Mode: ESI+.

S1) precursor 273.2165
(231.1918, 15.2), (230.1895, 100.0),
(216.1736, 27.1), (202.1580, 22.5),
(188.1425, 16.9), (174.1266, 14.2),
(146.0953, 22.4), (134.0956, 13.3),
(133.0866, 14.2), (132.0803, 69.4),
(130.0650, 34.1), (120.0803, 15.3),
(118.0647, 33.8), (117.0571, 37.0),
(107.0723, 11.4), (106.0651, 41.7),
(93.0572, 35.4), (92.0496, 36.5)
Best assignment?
Unknown. It comes off at 8.7 min.

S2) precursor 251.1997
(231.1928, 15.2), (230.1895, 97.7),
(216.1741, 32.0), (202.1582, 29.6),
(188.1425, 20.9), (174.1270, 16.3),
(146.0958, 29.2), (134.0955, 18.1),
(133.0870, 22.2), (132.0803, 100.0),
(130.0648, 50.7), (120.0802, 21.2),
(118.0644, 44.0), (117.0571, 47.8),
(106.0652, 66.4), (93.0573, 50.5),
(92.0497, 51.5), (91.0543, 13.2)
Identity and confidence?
Fragments with one fitting formula: 91.0543 C7H7+. It comes off at 8.8 min.

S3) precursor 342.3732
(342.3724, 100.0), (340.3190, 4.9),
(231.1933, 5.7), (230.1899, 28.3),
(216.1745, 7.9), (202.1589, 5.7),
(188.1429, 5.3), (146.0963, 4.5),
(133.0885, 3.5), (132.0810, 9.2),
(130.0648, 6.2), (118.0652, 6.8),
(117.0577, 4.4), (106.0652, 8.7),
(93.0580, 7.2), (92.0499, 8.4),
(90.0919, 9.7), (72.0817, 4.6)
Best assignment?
Fragments with one fitting formula: 106.0652 C7H8N+, 92.0499 C6H6N+, 90.0919 C4H12NO+. It comes off at 12.5 min.

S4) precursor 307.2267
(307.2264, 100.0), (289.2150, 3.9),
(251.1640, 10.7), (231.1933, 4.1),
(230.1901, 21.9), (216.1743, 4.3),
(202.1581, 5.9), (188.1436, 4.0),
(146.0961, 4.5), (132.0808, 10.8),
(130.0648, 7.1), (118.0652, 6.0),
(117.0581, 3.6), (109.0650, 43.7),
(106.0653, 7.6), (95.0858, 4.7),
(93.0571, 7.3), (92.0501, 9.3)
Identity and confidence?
Composition C19H31O3+; not identified further. A better scan would help confirm this. It comes off at 12.8 min.

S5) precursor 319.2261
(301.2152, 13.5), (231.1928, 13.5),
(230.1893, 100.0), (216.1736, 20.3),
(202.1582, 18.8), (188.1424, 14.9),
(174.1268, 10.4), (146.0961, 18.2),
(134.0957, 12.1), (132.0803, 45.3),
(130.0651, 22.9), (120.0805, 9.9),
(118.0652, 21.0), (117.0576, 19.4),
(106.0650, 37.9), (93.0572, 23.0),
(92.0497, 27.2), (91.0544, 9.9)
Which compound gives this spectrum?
Composition C20H31O3+; not identified further. A better scan would help confirm this. Some main peaks are unassigned, so the spectrum may be mixed. It comes off at 9.1 min.

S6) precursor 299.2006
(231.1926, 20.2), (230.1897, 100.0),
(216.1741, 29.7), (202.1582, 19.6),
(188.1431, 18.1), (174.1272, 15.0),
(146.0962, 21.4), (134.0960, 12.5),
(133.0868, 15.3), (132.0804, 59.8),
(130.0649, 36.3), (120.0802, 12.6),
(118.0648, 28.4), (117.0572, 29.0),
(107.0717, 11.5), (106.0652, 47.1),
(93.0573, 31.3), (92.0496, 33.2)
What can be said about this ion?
Fragments with one fitting formula: 106.0652 C7H8N+, 92.0496 C6H6N+. It comes off at 8.8 min.

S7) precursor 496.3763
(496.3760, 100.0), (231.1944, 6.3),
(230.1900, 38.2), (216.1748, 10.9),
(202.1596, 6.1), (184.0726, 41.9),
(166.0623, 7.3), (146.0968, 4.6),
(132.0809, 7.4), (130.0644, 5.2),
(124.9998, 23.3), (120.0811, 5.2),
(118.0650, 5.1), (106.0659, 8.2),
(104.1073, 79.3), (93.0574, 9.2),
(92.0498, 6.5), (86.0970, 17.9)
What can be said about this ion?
Fragments: 184.0726 C5H15NO4P+, 124.9998 C2H6O4P+, 104.1073 C5H14NO+, 86.0970 C5H12N+. Likely the lipid LPC O-17:0 (C25H54NO6P, [M+H]+). It comes off at 11.4 min.

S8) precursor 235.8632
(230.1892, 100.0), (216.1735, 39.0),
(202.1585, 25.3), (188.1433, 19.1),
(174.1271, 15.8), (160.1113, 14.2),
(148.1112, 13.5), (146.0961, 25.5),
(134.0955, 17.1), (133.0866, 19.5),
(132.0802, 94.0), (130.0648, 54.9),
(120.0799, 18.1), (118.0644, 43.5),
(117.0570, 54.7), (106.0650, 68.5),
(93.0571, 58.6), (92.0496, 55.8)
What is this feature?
No annotation. It comes off at 8.9 min.

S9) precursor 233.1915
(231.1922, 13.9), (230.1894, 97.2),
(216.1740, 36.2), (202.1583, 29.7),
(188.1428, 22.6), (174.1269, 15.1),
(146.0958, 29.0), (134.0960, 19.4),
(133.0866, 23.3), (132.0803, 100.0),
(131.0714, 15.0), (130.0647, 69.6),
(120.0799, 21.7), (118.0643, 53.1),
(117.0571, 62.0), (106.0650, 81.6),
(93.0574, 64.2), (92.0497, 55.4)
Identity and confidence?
Unknown. It comes off at 8.8 min.

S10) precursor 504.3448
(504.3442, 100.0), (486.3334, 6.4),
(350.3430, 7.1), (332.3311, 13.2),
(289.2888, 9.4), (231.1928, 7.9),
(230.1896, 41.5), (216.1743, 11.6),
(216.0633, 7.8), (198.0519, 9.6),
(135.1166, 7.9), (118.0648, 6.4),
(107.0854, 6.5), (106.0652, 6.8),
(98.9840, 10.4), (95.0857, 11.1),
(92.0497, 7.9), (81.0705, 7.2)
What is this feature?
A weak lead: LPE O-21:3, C26H50NO6P, [M+H]+. A better scan would help confirm this. It comes off at 12.5 min.

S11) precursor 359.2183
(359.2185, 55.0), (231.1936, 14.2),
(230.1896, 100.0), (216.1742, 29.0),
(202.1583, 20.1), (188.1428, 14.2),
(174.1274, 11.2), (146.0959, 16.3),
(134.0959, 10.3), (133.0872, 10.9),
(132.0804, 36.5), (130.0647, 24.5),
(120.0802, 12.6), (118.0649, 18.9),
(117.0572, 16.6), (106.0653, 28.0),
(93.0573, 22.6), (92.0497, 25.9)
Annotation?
Formula candidates: C17H31N2O6+ (92% of fragment height). Fragments with one fitting formula: 118.0649 C8H8N+, 106.0653 C7H8N+, 92.0497 C6H6N+. It comes off at 9.1 min.

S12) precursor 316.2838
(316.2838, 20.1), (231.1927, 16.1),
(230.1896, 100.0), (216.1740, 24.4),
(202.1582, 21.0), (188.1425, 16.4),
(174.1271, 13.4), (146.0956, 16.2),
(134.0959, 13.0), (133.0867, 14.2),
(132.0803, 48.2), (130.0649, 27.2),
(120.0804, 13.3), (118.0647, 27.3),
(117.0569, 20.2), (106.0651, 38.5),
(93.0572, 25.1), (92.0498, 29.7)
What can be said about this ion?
Fragments with one fitting formula: 106.0651 C7H8N+, 92.0498 C6H6N+. It comes off at 8.5 min.

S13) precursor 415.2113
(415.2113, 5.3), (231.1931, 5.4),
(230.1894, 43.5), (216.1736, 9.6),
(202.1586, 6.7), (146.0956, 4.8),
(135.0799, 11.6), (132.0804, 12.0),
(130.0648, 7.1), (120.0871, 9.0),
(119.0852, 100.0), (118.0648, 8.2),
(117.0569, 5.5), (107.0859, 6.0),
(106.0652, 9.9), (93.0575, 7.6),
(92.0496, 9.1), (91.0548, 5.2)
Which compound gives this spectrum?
Peaks explained: 135.0799 C9H11O+, 119.0852 C9H11+. Likely formula C24H30O6 ([M+H]+, ion C24H31O6+). It comes off at 8.9 min.

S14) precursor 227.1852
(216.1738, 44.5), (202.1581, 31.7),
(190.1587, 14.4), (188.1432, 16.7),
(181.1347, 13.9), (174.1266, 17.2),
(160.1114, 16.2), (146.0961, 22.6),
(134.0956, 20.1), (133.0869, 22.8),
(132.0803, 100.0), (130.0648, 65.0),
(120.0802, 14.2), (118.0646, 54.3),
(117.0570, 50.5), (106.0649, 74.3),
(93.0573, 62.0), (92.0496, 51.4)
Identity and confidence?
Unknown. It comes off at 8.9 min.

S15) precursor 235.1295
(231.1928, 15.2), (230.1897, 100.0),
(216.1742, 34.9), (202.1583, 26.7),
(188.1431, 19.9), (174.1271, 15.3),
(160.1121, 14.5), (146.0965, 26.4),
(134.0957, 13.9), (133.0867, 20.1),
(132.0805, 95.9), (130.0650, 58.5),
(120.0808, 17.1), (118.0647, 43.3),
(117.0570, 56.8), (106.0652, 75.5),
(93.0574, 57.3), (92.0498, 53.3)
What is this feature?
Unknown. It comes off at 8.7 min.

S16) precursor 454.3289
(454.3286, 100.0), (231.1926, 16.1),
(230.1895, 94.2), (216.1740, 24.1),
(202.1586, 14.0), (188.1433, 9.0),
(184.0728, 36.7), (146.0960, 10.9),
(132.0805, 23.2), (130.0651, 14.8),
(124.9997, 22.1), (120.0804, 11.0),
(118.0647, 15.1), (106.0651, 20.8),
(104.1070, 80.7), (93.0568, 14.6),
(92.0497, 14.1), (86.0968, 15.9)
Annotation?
A weak lead: LPC O-14:0, C22H48NO6P, [M+H]+. A better scan would help confirm this. It comes off at 8.8 min.

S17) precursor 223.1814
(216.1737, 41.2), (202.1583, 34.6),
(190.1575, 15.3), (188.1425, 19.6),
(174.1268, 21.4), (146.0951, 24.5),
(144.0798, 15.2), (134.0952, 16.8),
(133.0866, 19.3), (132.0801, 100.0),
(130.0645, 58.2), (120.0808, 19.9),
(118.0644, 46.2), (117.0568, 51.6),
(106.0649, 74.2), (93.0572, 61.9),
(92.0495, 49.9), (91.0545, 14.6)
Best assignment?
Formula candidates: C13H23N2O+ (48% of fragment height). Fragments with one fitting formula: 106.0649 C7H8N+, 92.0495 C6H6N+, 91.0545 C7H7+. It comes off at 8.9 min.

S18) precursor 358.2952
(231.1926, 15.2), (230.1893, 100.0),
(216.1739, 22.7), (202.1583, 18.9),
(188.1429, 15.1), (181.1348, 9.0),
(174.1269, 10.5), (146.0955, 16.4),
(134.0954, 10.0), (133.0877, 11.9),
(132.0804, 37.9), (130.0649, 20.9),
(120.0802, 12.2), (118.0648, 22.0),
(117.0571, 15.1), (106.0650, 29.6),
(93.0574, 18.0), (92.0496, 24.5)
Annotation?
Ion formula probably C20H40NO4+. A better scan would help confirm this. It comes off at 8.5 min.

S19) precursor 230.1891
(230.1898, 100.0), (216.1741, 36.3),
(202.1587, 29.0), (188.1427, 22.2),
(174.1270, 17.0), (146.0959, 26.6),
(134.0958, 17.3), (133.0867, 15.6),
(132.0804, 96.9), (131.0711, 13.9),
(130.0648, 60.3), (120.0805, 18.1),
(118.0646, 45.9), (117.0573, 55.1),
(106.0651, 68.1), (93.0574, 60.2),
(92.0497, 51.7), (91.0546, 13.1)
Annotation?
Assigned ions: 106.0651 C7H8N+, 92.0497 C6H6N+. Likely formula C16H23N ([M+H]+, ion C16H24N+). It comes off at 8.6 min.

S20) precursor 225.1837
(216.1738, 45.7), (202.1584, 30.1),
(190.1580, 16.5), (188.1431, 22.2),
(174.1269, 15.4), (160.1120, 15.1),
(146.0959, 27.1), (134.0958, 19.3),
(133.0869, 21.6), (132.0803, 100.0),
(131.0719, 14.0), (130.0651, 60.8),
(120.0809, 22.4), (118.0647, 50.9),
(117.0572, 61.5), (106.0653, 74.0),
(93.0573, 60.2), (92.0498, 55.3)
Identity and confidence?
Unassigned. It comes off at 8.6 min.

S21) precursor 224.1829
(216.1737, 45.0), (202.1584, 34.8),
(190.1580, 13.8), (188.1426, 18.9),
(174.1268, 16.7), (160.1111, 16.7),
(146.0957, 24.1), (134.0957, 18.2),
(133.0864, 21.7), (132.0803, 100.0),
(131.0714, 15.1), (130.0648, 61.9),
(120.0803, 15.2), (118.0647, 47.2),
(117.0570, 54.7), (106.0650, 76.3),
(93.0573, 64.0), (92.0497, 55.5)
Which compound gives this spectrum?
No annotation. It comes off at 8.5 min.

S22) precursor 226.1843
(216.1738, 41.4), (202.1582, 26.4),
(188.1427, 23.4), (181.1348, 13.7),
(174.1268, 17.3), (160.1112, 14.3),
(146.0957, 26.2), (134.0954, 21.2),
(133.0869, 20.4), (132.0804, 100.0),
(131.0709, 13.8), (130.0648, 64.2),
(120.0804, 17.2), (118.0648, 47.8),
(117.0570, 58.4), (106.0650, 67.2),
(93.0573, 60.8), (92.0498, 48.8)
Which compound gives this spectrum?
No annotation. It comes off at 8.5 min.

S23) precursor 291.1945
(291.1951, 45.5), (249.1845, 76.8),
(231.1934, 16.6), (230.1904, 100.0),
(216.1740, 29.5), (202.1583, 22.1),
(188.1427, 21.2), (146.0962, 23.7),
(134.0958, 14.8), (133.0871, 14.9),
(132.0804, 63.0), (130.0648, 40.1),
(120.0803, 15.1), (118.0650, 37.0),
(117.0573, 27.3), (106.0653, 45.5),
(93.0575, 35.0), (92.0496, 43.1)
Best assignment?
Precursor loses C2H2O to 249.1845. It comes off at 9.4 min.

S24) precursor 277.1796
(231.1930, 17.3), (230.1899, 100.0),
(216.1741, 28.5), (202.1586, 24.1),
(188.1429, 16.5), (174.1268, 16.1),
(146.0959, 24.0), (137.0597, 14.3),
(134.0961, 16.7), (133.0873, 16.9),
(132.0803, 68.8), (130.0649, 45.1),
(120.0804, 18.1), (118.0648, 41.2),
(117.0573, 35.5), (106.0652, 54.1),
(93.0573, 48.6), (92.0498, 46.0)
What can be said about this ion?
Unassigned. It comes off at 9.0 min.

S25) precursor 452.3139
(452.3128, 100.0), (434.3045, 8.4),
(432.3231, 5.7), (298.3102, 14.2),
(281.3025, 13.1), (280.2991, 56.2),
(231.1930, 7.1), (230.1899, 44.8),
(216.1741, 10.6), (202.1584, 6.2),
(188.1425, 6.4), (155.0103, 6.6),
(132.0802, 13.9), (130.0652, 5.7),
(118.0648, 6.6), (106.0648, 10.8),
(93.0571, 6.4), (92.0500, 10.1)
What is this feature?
Ion formula probably C22H47NO6P+. A better scan would help confirm this. It comes off at 11.6 min.

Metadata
Sample origin: Lamellodysidea (sponge)
Preparation in this study: Freeze-dried sponge tissue extracted in dichloromethane-methanol 1:1, resuspended in methanol; C18 reversed-phase UPLC, Bruker ImpactII Qq-TOF, positive ESI, data-dependent MS/MS.
Material: frozen sponge tissue
Method: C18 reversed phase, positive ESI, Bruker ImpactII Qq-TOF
Setting: Solomon Islands
Extract: dichloromethane-methanol (1:1)
Title: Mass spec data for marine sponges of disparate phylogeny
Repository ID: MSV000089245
